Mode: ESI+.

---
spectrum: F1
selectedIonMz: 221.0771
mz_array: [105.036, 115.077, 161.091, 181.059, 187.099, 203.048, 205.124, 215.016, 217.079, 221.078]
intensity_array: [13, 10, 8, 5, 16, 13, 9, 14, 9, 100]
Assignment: Tentative composition C10H14NaO4+. This ion alone may not settle the call. tR 132 s.

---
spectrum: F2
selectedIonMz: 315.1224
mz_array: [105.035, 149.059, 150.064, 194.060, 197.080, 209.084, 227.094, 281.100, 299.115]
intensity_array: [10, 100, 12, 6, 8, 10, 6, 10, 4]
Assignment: [M+H]+ of C18H18O5; a weak lead is Diethylene glycol dibenzoate, O=C(OCCOCCOC(=O)c1ccccc1)c1ccccc1 or something close to it. Estimated probability 0.57. tR 134 s.
Annotated peaks: 105.035 C7H5O+; 149.059 C9H9O2+; 197.080 C10H13O4+; 227.094 C11H15O5+
Ranked candidates for C18H18O5 [M+H]+: 0.43 Diethylene glycol dibenzoate, O=C(OCCOCCOC(=O)c1ccccc1)c1ccccc1; 0.57 none of these

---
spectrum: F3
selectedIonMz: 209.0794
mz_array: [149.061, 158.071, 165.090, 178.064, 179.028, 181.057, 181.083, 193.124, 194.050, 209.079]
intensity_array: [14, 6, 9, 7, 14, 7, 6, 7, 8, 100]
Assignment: Tentative composition C11H13O4+. This scan alone may not settle the call. tR 135 s.

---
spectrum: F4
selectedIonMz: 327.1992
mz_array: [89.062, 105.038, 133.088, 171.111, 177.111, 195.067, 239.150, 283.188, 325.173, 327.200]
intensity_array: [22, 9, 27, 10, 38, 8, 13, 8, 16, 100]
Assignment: Tentatively heptaethylene glycol, OCCOCCOCCOCCOCCOCCOCCO (C14H30O8, [M+H]+). tR 137 s.

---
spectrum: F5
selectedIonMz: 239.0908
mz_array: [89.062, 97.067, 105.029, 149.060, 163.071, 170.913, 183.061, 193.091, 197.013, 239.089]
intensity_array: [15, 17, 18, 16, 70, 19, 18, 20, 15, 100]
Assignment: Tentative composition C12H15O5+. Much of the strong signal is not assigned to this ion. tR 137 s.

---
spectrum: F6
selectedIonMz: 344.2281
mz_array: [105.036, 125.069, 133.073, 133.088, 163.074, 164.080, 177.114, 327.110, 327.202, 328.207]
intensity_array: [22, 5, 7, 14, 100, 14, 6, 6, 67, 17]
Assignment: [M+NH4]+ of C14H30O8, probably heptaethylene glycol, OCCOCCOCCOCCOCCOCCOCCO. This scan alone may not settle the call. Estimated probability 0.90. tR 138 s.
Annotated peaks: 163.074 C10H11O2+; 327.202 C14H31O8+
Ranked candidates for C14H30O8 [M+NH4]+: 0.90 heptaethylene glycol, OCCOCCOCCOCCOCCOCCOCCO; 0.10 none of these

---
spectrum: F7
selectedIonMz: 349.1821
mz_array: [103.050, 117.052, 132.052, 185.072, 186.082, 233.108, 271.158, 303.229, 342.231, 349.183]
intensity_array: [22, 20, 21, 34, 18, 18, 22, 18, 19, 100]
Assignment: Tentative composition C14H30NaO8+. This ion alone may not settle the call. Much of the strong signal is not assigned to this ion. tR 141 s.

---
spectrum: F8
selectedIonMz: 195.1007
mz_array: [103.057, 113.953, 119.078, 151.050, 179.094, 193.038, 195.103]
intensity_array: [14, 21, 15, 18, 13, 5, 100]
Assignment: Tentative composition C11H15O3+. This scan alone may not settle the call. tR 142 s.

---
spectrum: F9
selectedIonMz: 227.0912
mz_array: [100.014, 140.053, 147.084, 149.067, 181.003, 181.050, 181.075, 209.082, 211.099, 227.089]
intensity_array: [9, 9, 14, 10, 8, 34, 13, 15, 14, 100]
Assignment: Tentative composition C11H15O5+. This scan alone may not settle the call. tR 144 s.

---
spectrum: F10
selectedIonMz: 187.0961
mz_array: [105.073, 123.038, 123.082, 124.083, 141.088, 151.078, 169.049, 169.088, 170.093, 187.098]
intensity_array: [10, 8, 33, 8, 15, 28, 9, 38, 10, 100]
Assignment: Tentative composition C9H15O4+. tR 145 s.

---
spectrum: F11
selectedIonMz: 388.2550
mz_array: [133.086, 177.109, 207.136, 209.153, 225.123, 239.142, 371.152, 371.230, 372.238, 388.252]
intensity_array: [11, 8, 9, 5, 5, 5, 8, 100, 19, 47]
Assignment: Tentative composition C16H38NO9+. This ion alone may not settle the call. Estimated probability 0.63. tR 146 s.
Annotated peaks: 133.086 C6H13O3+; 207.136 C13H19O2+; 209.153 C13H21O2+; 371.230 C16H35O9+; 388.252 precursor

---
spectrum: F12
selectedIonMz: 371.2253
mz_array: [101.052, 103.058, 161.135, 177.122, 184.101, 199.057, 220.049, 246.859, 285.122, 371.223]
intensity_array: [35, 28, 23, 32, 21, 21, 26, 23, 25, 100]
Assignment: Tentative composition C16H35O9+. This scan alone may not settle the call. Much of the strong signal is not assigned to this ion. tR 148 s.

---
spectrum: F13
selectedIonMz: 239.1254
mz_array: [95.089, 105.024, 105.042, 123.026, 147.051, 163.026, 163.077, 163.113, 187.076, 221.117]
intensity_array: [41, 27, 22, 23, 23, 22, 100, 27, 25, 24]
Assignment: Tentative composition C13H19O4+. This scan alone may not settle the call. tR 148 s.

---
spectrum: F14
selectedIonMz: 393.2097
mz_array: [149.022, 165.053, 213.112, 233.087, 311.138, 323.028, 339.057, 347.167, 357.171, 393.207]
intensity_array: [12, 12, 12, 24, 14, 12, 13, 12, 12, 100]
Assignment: Tentative composition C16H34NaO9+. This ion alone may not settle the call. tR 150 s.

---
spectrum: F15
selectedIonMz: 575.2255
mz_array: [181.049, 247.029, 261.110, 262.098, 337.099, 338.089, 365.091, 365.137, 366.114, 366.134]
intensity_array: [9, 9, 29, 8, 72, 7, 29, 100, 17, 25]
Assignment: Ion C31H36NaO9+, likely [M+Na]+ of C31H36O9; structure open. This scan alone may not settle the call. Estimated probability 0.73. tR 150 s.
Annotated peaks: 365.091 C17H17O9+

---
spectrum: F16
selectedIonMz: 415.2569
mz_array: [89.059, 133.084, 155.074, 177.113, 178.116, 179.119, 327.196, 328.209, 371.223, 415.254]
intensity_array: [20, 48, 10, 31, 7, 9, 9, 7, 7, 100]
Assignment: Tentative composition C18H39O10+. This scan alone may not settle the call. tR 154 s.

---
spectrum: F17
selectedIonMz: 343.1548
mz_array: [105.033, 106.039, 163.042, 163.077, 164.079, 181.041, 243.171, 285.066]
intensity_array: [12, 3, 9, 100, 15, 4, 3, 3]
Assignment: Tentatively Di(propylene glycol) dibenzoate, CC(COCC(C)OC(=O)c1ccccc1)OC(=O)c1ccccc1 (C20H22O5, [M+H]+). This scan alone may not settle the call. Estimated probability 0.56. tR 155 s.
Annotated peaks: 105.033 C7H5O+; 163.077 C10H11O2+
Ranked candidates for C20H22O5 [M+H]+: 0.56 Di(propylene glycol) dibenzoate, CC(COCC(C)OC(=O)c1ccccc1)OC(=O)c1ccccc1; 0.04 2-(2-benzoyloxypropoxy)propyl benzoate, CC(COC(=O)c1ccccc1)OCC(C)OC(=O)c1ccccc1; 0.40 none of these

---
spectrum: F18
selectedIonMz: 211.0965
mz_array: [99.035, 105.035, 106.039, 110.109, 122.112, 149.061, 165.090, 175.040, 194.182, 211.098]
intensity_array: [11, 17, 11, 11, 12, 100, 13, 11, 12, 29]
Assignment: Ion C11H15O4+, likely [M+H]+ of C11H14O4; structure open. Estimated probability 0.80. tR 156 s.
Annotated peaks: 105.035 C7H5O+; 149.061 C9H9O2+; 165.090 C10H13O2+; 211.098 precursor
Ranked candidates for C11H14O4 [M+H]+: 0.45 2-(2-Hydroxyethoxy)ethyl benzoate, O=C(OCCOCCO)c1ccccc1; 0.55 none of these

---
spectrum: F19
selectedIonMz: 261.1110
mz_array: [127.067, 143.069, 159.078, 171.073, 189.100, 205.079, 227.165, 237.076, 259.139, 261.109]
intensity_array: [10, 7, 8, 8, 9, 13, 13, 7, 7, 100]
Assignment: Tentative composition C13H18NaO4+. This ion alone may not settle the call. tR 160 s.

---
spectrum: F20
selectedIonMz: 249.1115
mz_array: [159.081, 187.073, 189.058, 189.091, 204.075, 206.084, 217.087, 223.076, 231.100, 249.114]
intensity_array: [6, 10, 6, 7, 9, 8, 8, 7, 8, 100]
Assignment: Tentative composition C14H17O4+. tR 162 s.

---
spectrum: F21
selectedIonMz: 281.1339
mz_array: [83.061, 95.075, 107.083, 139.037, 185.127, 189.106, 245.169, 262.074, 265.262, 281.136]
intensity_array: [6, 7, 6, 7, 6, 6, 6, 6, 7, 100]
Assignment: Tentative composition C15H21O5+. This scan alone may not settle the call. tR 166 s.

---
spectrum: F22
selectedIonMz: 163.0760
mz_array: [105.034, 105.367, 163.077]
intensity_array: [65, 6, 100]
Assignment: The ion is C10H11O2+. This scan alone may not settle the call. Estimated probability 0.95. tR 169 s.
Annotated peaks: 105.034 C7H5O+; 163.077 precursor

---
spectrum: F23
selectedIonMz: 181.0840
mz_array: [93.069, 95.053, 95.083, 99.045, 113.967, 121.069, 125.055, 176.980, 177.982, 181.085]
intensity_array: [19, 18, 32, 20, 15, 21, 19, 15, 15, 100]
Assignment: Tentative composition C10H13O3+. This scan alone may not settle the call. tR 170 s.

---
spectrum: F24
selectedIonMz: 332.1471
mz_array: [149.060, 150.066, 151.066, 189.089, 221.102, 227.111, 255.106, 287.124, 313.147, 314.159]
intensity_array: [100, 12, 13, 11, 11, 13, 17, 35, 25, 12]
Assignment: Tentative composition C18H22NO5+. This scan alone may not settle the call. tR 171 s.

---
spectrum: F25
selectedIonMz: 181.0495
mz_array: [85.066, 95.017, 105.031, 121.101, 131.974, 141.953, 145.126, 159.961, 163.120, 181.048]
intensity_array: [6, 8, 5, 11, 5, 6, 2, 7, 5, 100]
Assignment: Tentative composition C9H9O4+. This scan alone may not settle the call. tR 175 s.

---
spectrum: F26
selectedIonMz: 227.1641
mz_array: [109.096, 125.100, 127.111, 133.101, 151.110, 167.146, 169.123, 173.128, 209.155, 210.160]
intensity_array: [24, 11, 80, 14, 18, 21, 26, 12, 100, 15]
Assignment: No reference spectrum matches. Candidate ion formulas, none certain: C13H23O3+ (48% of fragment height). Under C13H23O3+: fragments: 209.155 C13H21O2+, 169.123 C10H17O2+, 151.110 C10H15O+, 133.101 C10H13+, 127.111 C8H15O+. Neutral losses: H2O to 209.155. tR 177 s.

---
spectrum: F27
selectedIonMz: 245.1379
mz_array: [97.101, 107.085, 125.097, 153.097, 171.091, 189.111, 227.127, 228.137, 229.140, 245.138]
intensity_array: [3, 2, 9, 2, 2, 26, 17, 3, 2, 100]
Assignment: The ion is C12H21O5+. Estimated probability 0.96. tR 180 s.
Annotated peaks: 97.101 C7H13+; 107.085 C8H11+; 125.097 C8H13O+; 189.111 C9H17O4+; 227.127 C12H19O4+; 245.138 precursor

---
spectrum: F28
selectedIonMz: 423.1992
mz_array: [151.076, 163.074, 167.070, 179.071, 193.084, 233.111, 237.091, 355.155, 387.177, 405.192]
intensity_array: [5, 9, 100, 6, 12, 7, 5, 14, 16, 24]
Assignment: Tentatively 5,5'-Dimethoxysecoisolariciresinol, COc1cc(CC(CO)C(CO)Cc2cc(OC)c(O)c(OC)c2)cc(OC)c1O (C22H30O8, [M+H]+). Estimated probability 0.54. tR 181 s.
Annotated peaks: 151.076 C9H11O2+; 163.074 C10H11O2+; 167.070 C9H11O3+; 179.071 C10H11O3+; 193.084 C11H13O3+; 355.155 C21H23O5+; 387.177 C22H27O6+; 405.192 C22H29O7+
Ranked candidates for C22H30O8 [M+H]+: 0.54 5,5'-Dimethoxysecoisolariciresinol, COc1cc(CC(CO)C(CO)Cc2cc(OC)c(O)c(OC)c2)cc(OC)c1O; 0.46 none of these

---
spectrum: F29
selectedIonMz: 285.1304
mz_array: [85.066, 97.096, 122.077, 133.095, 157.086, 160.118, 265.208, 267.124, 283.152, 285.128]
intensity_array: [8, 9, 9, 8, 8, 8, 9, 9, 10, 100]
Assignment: The ion is C12H22NaO6+. This ion alone may not settle the call. tR 182 s.

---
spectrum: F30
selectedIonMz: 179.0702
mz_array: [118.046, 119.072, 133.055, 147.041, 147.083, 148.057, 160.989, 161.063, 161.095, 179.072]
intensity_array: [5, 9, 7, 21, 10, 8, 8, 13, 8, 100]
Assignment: The ion is C10H11O3+. This scan alone may not settle the call. tR 182 s.

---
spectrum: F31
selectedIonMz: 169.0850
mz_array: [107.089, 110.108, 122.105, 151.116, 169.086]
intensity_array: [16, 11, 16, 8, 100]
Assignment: Tentative composition C9H13O3+. May be an in-source fragment. tR 182 s.

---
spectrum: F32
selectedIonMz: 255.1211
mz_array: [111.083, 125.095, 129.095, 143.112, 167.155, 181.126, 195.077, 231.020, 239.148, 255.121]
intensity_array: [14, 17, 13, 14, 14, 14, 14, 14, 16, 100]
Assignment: The ion is C11H20NaO5+. This ion alone may not settle the call. tR 184 s.

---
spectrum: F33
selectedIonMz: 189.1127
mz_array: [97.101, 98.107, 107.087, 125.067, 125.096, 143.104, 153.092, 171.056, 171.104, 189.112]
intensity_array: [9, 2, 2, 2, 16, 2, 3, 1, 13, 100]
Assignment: Ion C9H17O4+, likely [M+H]+ of C9H16O4; structure open. This scan alone may not settle the call. Estimated probability 0.91. tR 185 s.
Annotated peaks: 97.101 C7H13+; 107.087 C8H11+; 125.096 C8H13O+; 153.092 C9H13O2+; 189.112 precursor
Ranked candidates for C9H16O4 [M+H]+: 0.36 Azelaic acid, O=C(O)CCCCCCCC(=O)O; 0.64 none of these

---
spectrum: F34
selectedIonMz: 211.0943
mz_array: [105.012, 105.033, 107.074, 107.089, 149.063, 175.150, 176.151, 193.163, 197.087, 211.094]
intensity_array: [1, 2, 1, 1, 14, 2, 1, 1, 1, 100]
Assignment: The ion is C11H15O4+. This scan alone may not settle the call. tR 187 s.

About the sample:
Source given for the study: environmental samples
Mass spectrometer: maXis
Study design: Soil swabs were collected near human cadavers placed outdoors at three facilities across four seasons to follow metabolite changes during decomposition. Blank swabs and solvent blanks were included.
Setting: temperate forest facility
Method: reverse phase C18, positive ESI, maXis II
Treatment: cadaver decomposition
Material: soil swab near human cadaver
Project: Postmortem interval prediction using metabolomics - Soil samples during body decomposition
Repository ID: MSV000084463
